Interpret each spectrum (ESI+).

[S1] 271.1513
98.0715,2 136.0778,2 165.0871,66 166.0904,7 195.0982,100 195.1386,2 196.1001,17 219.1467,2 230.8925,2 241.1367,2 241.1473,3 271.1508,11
Ion formula probably C10H19N6O3+. This ion alone may not settle the call. (p = 0.72). RT = 2.8 min

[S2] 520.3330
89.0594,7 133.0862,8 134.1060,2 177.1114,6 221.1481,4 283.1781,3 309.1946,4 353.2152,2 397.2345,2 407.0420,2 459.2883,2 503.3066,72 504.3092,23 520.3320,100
Mass differences fit NH3 to 503.3066. Fragment formulas: 503.3066 C22H47O12+, 177.1114 C8H17O4+, 133.0862 C6H13O3+, 89.0594 C4H9O2+. [M+NH4]+ of C22H46O12, probably undecaethylene glycol, OCCOCCOCCOCCOCCOCCOCCOCCOCCOCCOCCO. Likely class: Organooxygen compounds. (p = 0.82). RT = 2.8 min.
Candidates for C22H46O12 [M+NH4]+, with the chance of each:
undecaethylene glycol, OCCOCCOCCOCCOCCOCCOCCOCCOCCOCCOCCO: 0.82
other: 0.18

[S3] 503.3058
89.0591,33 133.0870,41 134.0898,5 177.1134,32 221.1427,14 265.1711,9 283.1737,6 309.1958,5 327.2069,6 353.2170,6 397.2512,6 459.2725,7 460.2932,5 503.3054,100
Ion formula C22H47O12+; adduct and structure open. A better scan would help confirm this. RT = 2.8 min

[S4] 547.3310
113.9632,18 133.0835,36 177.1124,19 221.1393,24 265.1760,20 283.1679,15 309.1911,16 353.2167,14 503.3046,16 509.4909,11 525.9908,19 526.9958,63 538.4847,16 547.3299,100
Assigned ions: 221.1393 C10H21O5+, 177.1124 C8H17O4+. Ion formula probably C24H51O13+. RT = 2.9 min

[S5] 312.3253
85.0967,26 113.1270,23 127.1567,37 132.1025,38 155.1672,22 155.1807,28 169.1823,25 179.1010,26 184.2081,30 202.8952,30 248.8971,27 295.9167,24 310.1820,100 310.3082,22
Ion formula probably C20H42NO+. A better scan would help confirm this. Some main peaks are unassigned, so the spectrum may be mixed. RT = 2.9 min

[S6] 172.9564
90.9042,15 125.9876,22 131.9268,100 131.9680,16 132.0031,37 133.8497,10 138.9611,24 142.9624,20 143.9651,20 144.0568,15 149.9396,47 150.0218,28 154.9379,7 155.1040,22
Likely inorganic or metal-containing ion. A better scan would help confirm this. (p = 0.78). RT = 2.9 min

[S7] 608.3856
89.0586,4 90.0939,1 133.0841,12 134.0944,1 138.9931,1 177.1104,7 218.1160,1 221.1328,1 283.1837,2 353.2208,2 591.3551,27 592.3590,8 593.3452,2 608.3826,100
Mass differences fit NH3 to 591.3551. Best structure, with high confidence: HO-PEG13-OH, OCCOCCOCCOCCOCCOCCOCCOCCOCCOCCOCCOCCOCCO (C26H54O14, [M+NH4]+). A better scan would help confirm this. (p = 0.93). RT = 2.9 min.
Candidates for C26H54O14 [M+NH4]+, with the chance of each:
HO-PEG13-OH, OCCOCCOCCOCCOCCOCCOCCOCCOCCOCCOCCOCCOCCO: 0.93
other: 0.07

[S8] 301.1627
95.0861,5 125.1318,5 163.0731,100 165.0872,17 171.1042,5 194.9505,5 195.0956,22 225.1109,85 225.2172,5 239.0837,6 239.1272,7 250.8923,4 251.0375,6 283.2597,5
Peaks explained: 163.0731 C6H7N6+, 95.0861 C7H11+. C11H21N6O4+; most likely C11H20N6O4 as [M+H]+. No structure assigned. (p = 0.87). RT = 3.0 min

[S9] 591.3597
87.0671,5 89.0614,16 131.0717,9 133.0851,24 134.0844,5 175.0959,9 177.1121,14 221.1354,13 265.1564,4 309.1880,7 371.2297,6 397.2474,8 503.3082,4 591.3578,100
Fragment formulas: 503.3082 C22H47O12+, 371.2297 C16H35O9+, 177.1121 C8H17O4+, 175.0959 C8H15O4+, 133.0851 C6H13O3+. [M+H]+ of C26H54O14, probably HO-PEG13-OH, OCCOCCOCCOCCOCCOCCOCCOCCOCCOCCOCCOCCOCCO. RT = 3.0 min

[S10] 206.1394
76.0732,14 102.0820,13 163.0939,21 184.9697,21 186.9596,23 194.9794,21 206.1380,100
Ion formula probably C9H20NO4+. A better scan would help confirm this. RT = 3.0 min

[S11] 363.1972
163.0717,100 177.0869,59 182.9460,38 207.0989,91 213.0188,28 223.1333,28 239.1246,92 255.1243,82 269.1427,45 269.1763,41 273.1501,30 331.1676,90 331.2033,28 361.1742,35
Ion formula C13H27N6O6+; adduct and structure open. A better scan would help confirm this. RT = 3.1 min

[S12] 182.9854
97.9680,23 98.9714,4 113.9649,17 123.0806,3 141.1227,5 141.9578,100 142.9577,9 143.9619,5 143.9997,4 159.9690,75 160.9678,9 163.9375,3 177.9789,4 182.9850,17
Likely inorganic or metal-containing ion. (p = 0.80). RT = 3.1 min

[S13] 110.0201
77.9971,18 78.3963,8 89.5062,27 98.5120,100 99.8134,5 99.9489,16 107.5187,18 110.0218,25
Likely magnesium adduct ion: MgC2H7O2Na+. A better scan would help confirm this. (p = 0.78). RT = 3.2 min

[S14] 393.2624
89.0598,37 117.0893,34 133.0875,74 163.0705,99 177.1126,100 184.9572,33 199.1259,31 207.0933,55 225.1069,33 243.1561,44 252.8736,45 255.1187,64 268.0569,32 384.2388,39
Ion formula probably C23H37O5+. A better scan would help confirm this. Some main peaks are unassigned, so the spectrum may be mixed. RT = 3.2 min

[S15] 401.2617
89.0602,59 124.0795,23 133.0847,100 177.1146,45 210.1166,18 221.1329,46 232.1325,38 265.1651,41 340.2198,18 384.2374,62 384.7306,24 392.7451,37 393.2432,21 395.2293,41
Low-mass fragments fit 89.0602 C4H9O2+. Commonly read as 89.0602 (polyethylene glycol unit), though other structures fit. RT = 3.2 min

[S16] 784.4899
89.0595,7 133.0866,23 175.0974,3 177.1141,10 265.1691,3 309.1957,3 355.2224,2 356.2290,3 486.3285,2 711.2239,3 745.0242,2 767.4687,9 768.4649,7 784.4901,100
Ion formula probably C34H74NO18+. A better scan would help confirm this. (p = 0.77). RT = 3.3 min

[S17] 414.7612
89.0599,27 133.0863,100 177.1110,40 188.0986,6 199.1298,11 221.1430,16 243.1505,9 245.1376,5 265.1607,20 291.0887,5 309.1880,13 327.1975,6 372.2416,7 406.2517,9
Low-mass fragments fit 133.0863 C6H13O3+, 89.0599 C4H9O2+. Commonly read as 133.0863 (polyethylene glycol unit), 89.0599 (polyethylene glycol unit), though other structures fit. RT = 3.3 min

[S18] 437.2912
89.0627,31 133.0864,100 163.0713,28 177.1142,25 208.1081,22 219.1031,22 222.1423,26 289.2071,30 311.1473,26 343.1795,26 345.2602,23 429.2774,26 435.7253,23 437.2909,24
Ion formula probably C25H41O6+. Some main peaks are unassigned, so the spectrum may be mixed. RT = 3.3 min

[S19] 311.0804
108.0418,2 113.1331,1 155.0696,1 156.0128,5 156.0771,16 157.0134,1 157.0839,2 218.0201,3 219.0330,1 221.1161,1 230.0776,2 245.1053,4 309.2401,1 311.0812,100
Fragments: 219.0330 C9H7N4OS+, 156.0771 C6H10N3O2+, 155.0696 C8H11O3+. [M+H]+ of C12H14N4O4S, probably Sulfadimethoxine, COc1cc(NS(=O)(=O)c2ccc(N)cc2)nc(OC)n1. Likely class: Benzene and substituted derivatives. (p = 0.76). RT = 3.3 min.
Candidates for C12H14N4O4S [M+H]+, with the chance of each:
Sulfadimethoxine, COc1cc(NS(=O)(=O)c2ccc(N)cc2)nc(OC)n1: 0.76
sulphamoprine, COc1cc(OC)nc(NS(=O)(=O)c2ccc(N)cc2)n1: 0.09
Sulfadoxine, COc1ncnc(NS(=O)(=O)c2ccc(N)cc2)c1OC: 0.05
other: 0.10

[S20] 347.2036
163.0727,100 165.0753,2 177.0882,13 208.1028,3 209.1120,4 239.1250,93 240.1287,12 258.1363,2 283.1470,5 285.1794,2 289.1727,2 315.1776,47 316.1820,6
Mass differences fit CH4O to 315.1776. Main product ions: 315.1776 C12H23N6O4+, 163.0727 C6H7N6+. [M+H]+ of C13H26N6O5; best candidate, uncertain: COCNc1nc(N(COC)COC)nc(N(COC)COC)n1. (p = 0.67). RT = 3.4 min.
Candidates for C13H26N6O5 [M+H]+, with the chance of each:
COCNc1nc(N(COC)COC)nc(N(COC)COC)n1: 0.67
other: 0.33

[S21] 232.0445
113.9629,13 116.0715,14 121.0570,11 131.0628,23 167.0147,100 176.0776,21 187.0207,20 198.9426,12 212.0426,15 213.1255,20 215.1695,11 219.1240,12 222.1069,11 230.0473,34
Ion formula C9H11FNO3S+; adduct and structure open. A better scan would help confirm this. Some main peaks are unassigned, so the spectrum may be mixed. RT = 3.4 min

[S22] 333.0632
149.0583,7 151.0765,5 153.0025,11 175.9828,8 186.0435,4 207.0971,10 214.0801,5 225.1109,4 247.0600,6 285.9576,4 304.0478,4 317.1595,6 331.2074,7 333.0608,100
Ion formula C12H14N4NaO4S+; adduct and structure open. This ion alone may not settle the call. RT = 3.4 min

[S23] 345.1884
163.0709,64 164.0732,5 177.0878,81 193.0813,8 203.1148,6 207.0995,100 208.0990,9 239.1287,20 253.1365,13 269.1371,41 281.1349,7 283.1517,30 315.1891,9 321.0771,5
Unknown. RT = 3.4 min

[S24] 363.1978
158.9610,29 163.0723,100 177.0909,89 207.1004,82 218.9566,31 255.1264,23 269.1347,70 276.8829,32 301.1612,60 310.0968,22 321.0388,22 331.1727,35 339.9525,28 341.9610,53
Fragment formulas: 331.1727 C12H23N6O5+, 301.1612 C11H21N6O4+, 269.1347 C10H17N6O3+. Ion formula probably C13H27N6O6+. (p = 0.58). RT = 3.5 min.
Candidates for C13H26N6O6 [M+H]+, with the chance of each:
COCN(COC)c1nc(N(CO)CO)nc(N(COC)COC)n1: 0.29
COCN(CO)c1nc(N(COC)COC)nc(N(CO)C(C)O)n1: 0.10
other: 0.61

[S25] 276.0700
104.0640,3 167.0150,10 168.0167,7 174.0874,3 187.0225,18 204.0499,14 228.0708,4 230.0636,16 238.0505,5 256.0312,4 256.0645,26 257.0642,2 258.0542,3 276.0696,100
Mass differences fit HF to 256.0645, CH2O2 to 230.0636. RT = 3.5 min

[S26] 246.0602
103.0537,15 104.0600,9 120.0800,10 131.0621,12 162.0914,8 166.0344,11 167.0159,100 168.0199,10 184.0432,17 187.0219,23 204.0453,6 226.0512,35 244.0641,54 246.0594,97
Fragments: 187.0219 C8H8FO2S+, 167.0159 C8H7O2S+, 120.0800 C8H10N+, 103.0537 C8H7+. Ion formula C10H13FNO3S+; adduct and structure open. RT = 3.5 min

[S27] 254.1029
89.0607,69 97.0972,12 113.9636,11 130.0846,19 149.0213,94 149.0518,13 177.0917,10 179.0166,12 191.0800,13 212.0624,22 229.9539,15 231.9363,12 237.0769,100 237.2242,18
Mass differences fit NH3 to 237.0769. Ion formula probably C12H16NO5+. A better scan would help confirm this. RT = 3.5 min

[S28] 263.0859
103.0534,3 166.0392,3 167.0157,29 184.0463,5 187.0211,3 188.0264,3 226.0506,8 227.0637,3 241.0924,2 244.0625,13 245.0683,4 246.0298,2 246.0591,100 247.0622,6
Mass differences fit NH3 to 246.0591. [M+NH4]+ of C10H12FNO3S, probably 4-(2-acetamidoethyl)benzenesulfonyl fluoride, CC(=O)NCCc1ccc(S(=O)(=O)F)cc1. Likely class: Benzene and substituted derivatives. (p = 0.73). RT = 3.5 min.
Candidates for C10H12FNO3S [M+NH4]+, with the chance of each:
4-(2-acetamidoethyl)benzenesulfonyl fluoride, CC(=O)NCCc1ccc(S(=O)(=O)F)cc1: 0.73
other: 0.27

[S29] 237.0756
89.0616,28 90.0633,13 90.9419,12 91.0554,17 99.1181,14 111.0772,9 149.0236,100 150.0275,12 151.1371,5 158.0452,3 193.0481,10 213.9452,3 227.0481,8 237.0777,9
C12H13O5+; most likely C12H12O5 as [M+H]+. No structure assigned. A better scan would help confirm this. (p = 0.82). RT = 3.5 min

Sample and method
Species: Homo sapiens
Acquired on: maXis
Preparation in this study: Saliva extracted with methanol-water (4:1); reverse-phase C18 LC-MS/MS, positive electrospray ionisation, maXis QTOF; features processed with MZmine2 and GNPS.
Run details: dentition stage: Mixed; clinical group: severe dental caries; extract: methanol-water (4:1); material: saliva; method: C18 reverse phase, ESI positive, maXis
Dataset: Children Saliva
Keywords: Saliva Childhood Caries Health
Repository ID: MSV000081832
